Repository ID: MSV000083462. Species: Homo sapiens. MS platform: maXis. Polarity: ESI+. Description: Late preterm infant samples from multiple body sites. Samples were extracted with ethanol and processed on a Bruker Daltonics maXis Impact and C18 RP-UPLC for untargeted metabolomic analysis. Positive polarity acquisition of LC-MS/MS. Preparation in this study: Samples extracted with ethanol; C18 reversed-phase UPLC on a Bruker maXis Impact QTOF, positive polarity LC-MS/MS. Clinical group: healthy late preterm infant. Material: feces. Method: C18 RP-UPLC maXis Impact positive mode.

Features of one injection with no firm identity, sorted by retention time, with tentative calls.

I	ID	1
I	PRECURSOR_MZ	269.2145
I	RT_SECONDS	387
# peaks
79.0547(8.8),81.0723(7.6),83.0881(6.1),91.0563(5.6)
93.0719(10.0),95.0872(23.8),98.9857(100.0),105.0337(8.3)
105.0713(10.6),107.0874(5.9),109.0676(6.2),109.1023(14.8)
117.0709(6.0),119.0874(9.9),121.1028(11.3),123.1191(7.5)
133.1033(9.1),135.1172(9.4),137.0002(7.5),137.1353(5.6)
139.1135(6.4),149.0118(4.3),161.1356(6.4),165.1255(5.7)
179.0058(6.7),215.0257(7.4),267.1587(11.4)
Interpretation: Low-mass fragments fit 121.1028 C9H13+, 109.1023 C8H13+, 107.0874 C8H11+, 95.0872 C7H11+, 93.0719 C7H9+.

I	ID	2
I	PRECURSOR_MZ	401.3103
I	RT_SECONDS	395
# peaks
95.0884(11.5),105.0349(43.4) C7H5O+,107.0876(11.7) C8H11+,109.1038(9.0)
119.0891(8.6),123.1188(8.8) C9H15+,131.0874(8.6) C10H11+,133.1016(11.4) C10H13+
135.0820(8.8) C9H11O+,135.1182(19.9) C10H15+,145.1026(9.9) C11H13+,147.1206(9.9)
157.1045(11.7),159.1189(13.9) C12H15+,163.0774(41.8) C10H11O2+,173.1357(19.7)
175.1143(15.9) C12H15O+,175.1481(11.6) C13H19+,189.1635(9.9) C14H21+,201.1643(10.4) C15H21+
293.2298(9.4),311.1943(9.5),345.2003(7.6),365.2879(16.1) C26H37O+ loss of 2 H2O
383.2986(15.9) C26H39O2+ loss of H2O,384.3056(7.8),399.2873(20.9),401.3047(100.0) C26H41O3+ (precursor)
Interpretation: Best ion formula, uncertain: C26H41O3+. This scan alone may not settle the call. Estimated probability 0.80.
Chance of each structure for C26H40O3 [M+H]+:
Inecalcitol, CC(CC#CC(C)(C)O)C1CCC2C(=CC=C3CC(O)CC(O)C3)CCCC21C, p=8%
COC(=O)C=CCC(C)C1CCC2C3CC=C4CC(O)CCC4(C)C3CCC12C, p=3%
something else, p=89%

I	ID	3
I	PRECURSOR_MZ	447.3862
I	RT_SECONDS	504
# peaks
95.0856(37.6) C7H11+,121.1027(40.4) C9H13+,133.1041(26.7),135.1171(39.6) C10H15+
147.1148(40.0),159.1187(41.6) C12H15+,161.1340(38.4) C12H17+,173.1343(28.5) C13H17+
175.1136(43.6) C12H15O+,185.1318(26.9) C14H17+,187.1512(56.3),191.1823(30.1) C14H23+
199.1491(32.3) C15H19+,203.1773(32.7),287.2048(27.7),295.2448(27.7)
315.0974(32.3),319.2243(87.5) C20H31O3+ loss of C9H20,389.1727(28.5),393.3543(100.0) C29H45+ loss of 3 H2O
411.3281(41.6),411.3636(63.0) C29H47O+ loss of 2 H2O,412.3664(38.8),427.3554(38.2)
429.3788(34.1) C29H49O2+ loss of H2O,444.3378(54.3),445.2370(72.3),445.3548(37.4)
Interpretation: Best ion formula, uncertain: C29H51O3+. Estimated probability 0.77.

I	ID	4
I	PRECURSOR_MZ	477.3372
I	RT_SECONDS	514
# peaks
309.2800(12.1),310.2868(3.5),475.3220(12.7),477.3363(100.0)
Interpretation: Ion C30H46NaO3+, likely [M+Na]+ of C30H46O3; structure open. This ion alone may not settle the call. Estimated probability 0.74.

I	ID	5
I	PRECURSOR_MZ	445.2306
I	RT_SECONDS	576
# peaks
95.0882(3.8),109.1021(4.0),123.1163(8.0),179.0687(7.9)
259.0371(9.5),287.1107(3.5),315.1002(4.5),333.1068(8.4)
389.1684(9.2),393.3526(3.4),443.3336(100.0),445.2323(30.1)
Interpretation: Best ion formula, uncertain: C20H39NaO7P+. Much of the strong signal is not assigned to this ion.
